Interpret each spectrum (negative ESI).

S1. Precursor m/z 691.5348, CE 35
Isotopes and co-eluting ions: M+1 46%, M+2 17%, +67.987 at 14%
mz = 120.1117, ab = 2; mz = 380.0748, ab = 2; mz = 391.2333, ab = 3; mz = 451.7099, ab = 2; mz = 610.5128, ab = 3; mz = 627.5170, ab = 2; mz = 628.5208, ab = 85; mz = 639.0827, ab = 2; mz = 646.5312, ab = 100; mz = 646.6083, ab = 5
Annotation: Tentative formulas, best first: C38H75O10- (score 0.19, explains 76%). Eluted at 9.6 min.

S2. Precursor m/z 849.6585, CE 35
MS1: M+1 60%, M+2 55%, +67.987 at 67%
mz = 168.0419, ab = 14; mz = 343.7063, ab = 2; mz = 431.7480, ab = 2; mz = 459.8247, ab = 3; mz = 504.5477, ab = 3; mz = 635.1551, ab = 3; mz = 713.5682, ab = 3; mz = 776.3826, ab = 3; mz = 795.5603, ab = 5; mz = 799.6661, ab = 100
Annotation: Tentatively the lipid SM 42:1;O2 (C47H95N2O6P, [M+Cl]-). Eluted at 9.7 min.

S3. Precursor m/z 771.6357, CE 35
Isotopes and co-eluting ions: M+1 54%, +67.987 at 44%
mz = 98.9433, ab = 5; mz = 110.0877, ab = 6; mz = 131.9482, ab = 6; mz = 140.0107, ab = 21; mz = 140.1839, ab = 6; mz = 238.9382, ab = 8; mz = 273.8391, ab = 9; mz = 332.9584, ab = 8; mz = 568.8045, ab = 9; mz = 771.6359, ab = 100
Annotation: Best ion formula, uncertain: C44H88N2O6P-. This scan alone may not settle the call. Eluted at 9.7 min.

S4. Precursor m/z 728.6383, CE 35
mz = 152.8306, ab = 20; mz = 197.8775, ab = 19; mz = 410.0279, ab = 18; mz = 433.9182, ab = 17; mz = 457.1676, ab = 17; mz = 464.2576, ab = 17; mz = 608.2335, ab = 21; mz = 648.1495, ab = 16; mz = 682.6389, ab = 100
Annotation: Likely the lipid Cer 42:0;O4 (C42H85NO5, [M+HCOO]-). Much of the strong signal is not assigned to this ion. Eluted at 9.8 min.

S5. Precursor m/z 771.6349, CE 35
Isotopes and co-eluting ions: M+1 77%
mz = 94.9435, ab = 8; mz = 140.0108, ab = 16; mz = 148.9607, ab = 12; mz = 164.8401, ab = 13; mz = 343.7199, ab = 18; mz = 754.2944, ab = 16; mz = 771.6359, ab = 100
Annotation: Best ion formula, uncertain: C44H88N2O6P-. This scan alone may not settle the call. Eluted at 9.8 min.

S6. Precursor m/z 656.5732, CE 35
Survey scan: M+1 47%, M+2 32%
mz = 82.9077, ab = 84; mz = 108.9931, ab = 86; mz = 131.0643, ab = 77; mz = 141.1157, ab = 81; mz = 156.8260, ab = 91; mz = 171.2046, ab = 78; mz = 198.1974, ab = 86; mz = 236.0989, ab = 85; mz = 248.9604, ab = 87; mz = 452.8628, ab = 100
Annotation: Best ion formula, uncertain: C40H79ClNO3-. Another ion of the same compound would help confirm this. Much of the strong signal is not assigned to this ion. Eluted at 9.8 min.

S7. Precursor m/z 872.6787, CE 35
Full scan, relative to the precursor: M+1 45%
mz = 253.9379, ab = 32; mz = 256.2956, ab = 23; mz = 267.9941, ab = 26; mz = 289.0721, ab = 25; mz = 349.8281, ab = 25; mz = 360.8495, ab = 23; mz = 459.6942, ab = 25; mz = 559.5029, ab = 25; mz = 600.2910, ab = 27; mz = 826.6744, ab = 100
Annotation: Best ion formula, uncertain: C49H94NO11-. This scan alone may not settle the call. Much of the strong signal is not assigned to this ion. Eluted at 9.7 min.

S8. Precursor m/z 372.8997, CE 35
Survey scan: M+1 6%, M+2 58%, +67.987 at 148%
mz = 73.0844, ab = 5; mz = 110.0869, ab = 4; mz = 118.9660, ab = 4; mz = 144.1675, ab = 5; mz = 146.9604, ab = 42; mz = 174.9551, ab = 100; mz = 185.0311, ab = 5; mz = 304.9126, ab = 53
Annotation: Reads as inorganic or metal-containing ion. Eluted at 9.7 min.

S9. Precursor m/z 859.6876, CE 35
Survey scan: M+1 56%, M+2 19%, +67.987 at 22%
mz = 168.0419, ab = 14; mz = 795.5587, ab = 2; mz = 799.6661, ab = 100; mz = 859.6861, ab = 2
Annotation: Likely the lipid SM 42:1;O2 (C47H95N2O6P, [M+HCOO]-). Eluted at 9.7 min.
Fragment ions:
  168.0419 = C4H11NO4P-
  799.6661 = C46H92N2O6P- (C2H4O2 lost)
  859.6861 = C48H96N2O8P- (precursor)

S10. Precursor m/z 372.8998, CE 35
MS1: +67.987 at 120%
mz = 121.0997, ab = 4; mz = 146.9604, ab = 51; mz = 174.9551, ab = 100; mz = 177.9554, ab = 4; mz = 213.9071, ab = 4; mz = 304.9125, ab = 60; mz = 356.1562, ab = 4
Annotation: Reads as inorganic or metal-containing ion. Eluted at 9.8 min.

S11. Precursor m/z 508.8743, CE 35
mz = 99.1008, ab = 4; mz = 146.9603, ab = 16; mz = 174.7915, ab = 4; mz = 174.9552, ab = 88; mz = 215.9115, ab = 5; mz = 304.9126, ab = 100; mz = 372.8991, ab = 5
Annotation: Reads as inorganic or metal-containing ion. The spectrum may be mixed. Eluted at 9.7 min.

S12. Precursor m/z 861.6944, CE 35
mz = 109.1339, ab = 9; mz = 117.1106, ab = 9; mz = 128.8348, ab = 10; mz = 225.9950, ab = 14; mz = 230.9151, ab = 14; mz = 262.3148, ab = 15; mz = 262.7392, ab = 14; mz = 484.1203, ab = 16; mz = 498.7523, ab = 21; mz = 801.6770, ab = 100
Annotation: Best ion formula, uncertain: C48H96N2O8P-. What was isolated is the M+2 isotope of that ion. Eluted at 9.8 min.

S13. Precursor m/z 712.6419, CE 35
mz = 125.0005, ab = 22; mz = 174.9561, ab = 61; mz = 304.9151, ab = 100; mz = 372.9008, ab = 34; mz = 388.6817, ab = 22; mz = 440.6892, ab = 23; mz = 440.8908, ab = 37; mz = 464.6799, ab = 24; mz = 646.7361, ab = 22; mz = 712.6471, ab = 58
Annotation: Best ion formula, uncertain: C43H86NO6-. This scan alone may not settle the call. Much of the strong signal is not assigned to this ion. The spectrum may be mixed. Eluted at 9.7 min.

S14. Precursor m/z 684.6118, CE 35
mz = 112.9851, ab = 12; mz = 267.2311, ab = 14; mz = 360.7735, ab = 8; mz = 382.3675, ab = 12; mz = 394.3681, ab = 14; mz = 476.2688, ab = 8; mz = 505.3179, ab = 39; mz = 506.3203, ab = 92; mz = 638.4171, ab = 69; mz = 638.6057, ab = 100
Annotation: The ion is C41H82NO6-. Much of the strong signal is not assigned to this ion. The spectrum may be mixed. Eluted at 9.6 min.

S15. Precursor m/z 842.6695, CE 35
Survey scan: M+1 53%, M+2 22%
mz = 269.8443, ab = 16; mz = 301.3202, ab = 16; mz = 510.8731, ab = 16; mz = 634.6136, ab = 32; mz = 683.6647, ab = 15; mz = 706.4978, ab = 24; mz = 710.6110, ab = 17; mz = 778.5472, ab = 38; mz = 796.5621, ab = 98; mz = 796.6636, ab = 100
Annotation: The ion is C48H92NO10-. Much of the strong signal is not assigned to this ion. Eluted at 9.6 min.

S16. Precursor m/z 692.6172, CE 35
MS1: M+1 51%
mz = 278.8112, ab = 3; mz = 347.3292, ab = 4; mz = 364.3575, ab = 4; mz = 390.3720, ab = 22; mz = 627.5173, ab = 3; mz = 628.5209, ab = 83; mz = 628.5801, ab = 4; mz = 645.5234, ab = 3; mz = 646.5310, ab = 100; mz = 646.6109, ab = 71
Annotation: Best ion formula, uncertain: C43H82NO5-. Another ion of the same compound would help confirm this. Much of the strong signal is not assigned to this ion. Eluted at 9.8 min.

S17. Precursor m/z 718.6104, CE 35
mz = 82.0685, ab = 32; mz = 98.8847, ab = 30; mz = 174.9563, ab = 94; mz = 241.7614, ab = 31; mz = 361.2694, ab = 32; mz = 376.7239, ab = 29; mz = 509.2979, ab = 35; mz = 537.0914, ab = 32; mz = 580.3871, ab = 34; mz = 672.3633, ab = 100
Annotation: The ion is C42H85ClNO5-. This scan alone may not settle the call. Much of the strong signal is not assigned to this ion. The spectrum may be mixed. Eluted at 9.8 min.

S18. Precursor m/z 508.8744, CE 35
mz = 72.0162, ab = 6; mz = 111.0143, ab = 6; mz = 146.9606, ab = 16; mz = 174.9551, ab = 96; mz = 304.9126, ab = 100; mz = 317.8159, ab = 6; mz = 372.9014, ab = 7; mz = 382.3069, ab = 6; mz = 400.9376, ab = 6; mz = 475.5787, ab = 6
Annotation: Reads as inorganic or metal-containing ion. The spectrum may be mixed. Eluted at 9.7 min.

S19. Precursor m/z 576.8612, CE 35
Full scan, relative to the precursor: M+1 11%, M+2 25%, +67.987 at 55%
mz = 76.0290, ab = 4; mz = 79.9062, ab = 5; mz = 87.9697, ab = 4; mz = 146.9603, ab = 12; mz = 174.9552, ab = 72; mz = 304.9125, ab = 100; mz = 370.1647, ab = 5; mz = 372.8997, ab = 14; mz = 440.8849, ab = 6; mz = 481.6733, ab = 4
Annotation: Reads as inorganic or metal-containing ion. Eluted at 9.8 min.

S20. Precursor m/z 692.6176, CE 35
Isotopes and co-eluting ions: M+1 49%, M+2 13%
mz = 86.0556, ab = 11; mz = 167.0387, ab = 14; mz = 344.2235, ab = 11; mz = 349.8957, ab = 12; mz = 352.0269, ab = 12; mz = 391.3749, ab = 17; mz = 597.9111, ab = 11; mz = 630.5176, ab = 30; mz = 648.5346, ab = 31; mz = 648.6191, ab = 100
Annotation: The ion is C43H82NO5-. This scan alone may not settle the call. Eluted at 9.8 min.

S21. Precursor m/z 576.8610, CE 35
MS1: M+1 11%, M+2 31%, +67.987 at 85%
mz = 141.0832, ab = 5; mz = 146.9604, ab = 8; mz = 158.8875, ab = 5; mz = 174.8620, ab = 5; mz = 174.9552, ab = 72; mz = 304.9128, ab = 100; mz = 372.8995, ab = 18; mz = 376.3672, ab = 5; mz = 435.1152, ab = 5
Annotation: Reads as inorganic or metal-containing ion. Eluted at 9.7 min.

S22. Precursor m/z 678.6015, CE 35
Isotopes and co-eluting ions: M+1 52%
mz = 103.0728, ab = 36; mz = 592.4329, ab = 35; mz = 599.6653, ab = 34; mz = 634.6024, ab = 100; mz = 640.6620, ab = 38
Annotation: Reads as inorganic or metal-containing ion. Eluted at 9.7 min.

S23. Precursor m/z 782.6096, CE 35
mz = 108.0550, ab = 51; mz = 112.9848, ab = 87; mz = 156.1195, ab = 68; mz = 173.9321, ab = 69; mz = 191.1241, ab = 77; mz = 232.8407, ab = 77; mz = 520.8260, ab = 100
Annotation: Best ion formula, uncertain: C43H85NNaO9-. Another ion of the same compound would help confirm this. Much of the strong signal is not assigned to this ion. Eluted at 9.7 min.

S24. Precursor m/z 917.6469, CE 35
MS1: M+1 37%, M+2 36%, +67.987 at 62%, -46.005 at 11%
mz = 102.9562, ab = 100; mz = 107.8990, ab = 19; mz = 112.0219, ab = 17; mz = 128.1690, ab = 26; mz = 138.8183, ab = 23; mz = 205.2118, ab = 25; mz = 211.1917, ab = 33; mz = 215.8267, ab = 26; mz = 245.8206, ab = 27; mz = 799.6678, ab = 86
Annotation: Best ion formula, uncertain: C48H96ClN2NaO8P-. Another ion of the same compound would help confirm this. Eluted at 9.6 min.

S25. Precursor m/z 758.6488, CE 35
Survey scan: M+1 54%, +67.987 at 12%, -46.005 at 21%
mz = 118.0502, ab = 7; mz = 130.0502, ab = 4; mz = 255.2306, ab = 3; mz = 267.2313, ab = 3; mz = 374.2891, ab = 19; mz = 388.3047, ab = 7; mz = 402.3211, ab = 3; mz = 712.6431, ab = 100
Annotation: Best ion formula, uncertain: C44H88NO8-. Likely class: Sphingolipids. Eluted at 9.7 min.
Fragment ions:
  118.0502 = C4H8NO3-
  130.0502 = C5H8NO3-
  374.2891 = C20H40NO5-
  388.3047 = C21H42NO5-
  712.6431 = C43H86NO6- (CH2O2 lost)

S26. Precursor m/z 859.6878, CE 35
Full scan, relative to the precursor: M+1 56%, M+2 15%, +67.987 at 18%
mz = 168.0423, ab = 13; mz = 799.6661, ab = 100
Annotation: C48H96N2O8P-; most likely C47H95N2O6P as [M+HCOO]-. No structure assigned. Eluted at 9.7 min.
Fragment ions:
  168.0423 = C4H11NO4P-
  799.6661 = C46H92N2O6P- (C2H4O2 lost)

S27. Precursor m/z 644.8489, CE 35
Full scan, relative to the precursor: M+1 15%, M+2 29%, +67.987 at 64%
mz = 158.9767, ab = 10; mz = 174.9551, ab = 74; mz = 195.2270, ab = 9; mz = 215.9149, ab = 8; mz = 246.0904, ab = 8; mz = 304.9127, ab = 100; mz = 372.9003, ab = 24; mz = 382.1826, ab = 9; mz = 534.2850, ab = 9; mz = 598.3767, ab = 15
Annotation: Reads as inorganic or metal-containing ion. Eluted at 9.8 min.

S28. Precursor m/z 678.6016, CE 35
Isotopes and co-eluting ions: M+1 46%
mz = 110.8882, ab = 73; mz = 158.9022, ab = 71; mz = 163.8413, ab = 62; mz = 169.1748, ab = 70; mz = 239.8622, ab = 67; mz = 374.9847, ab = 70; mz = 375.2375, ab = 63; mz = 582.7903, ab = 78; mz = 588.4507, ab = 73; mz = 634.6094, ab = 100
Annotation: Best ion formula, uncertain: C42H80NO5-. This scan alone may not settle the call. Much of the strong signal is not assigned to this ion. Eluted at 9.8 min.

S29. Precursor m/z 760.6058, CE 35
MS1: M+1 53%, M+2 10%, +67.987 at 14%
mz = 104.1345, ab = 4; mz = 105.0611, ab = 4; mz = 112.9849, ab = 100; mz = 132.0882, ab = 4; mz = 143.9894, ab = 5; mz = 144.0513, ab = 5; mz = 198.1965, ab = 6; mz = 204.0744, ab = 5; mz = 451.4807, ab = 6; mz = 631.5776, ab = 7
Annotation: Tentatively the lipid Cer 42:2;O2 (C42H81NO3, [M+CF3COO]-). Another ion of the same compound would help confirm this. Eluted at 9.8 min.
Fragment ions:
  112.9849 = C2F3O2-

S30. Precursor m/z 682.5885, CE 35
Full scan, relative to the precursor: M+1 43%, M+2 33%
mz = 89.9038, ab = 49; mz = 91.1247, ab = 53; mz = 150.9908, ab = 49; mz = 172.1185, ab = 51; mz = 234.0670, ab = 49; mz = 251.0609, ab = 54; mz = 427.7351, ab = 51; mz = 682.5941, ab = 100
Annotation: Best ion formula, uncertain: C42H81ClNO3-. Another ion of the same compound would help confirm this. Much of the strong signal is not assigned to this ion. Eluted at 9.8 min.

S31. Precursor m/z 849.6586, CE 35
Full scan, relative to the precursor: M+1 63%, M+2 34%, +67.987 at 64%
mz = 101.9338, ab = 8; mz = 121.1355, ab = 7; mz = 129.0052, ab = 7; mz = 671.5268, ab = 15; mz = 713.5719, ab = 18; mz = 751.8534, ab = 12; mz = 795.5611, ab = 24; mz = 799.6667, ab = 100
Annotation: Tentatively the lipid SM 42:1;O2 (C47H95N2O6P, [M+Cl]-). This scan alone may not settle the call. Eluted at 9.7 min.

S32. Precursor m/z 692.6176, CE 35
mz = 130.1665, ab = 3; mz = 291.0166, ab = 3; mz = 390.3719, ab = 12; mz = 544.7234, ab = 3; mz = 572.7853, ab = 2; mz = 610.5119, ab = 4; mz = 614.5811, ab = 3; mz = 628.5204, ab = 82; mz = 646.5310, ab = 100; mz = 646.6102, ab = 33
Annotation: The ion is C43H82NO5-. Much of the strong signal is not assigned to this ion. The spectrum may be mixed. Eluted at 9.7 min.

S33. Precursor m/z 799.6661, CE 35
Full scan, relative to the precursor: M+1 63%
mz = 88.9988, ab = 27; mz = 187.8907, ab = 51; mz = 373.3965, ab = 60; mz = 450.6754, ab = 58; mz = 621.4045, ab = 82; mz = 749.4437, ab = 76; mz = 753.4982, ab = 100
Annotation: The ion is C46H92N2O6P-. Another ion of the same compound would help confirm this. Much of the strong signal is not assigned to this ion. Eluted at 9.7 min.

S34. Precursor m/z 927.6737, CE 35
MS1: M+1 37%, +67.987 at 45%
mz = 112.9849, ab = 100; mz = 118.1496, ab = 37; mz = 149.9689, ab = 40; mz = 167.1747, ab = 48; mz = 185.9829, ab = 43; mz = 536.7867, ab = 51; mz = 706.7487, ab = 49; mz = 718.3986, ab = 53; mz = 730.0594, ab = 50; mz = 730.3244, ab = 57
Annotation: The ion is C49H97N2NaO10P-. Another ion of the same compound would help confirm this. Much of the strong signal is not assigned to this ion. Eluted at 9.8 min.

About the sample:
Organism or sample type: Homo sapiens
Instrument: Obitrap ID-X Tribrid
Study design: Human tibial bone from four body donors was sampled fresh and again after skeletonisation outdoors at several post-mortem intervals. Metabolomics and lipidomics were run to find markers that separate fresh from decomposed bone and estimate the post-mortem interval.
Clinical group: deceased body donor
Material: tibial bone
Time: 790 days post-mortem
Method: HILIC, negative ESI, metabolomics
Decomposition stage: Skeletonised
Project: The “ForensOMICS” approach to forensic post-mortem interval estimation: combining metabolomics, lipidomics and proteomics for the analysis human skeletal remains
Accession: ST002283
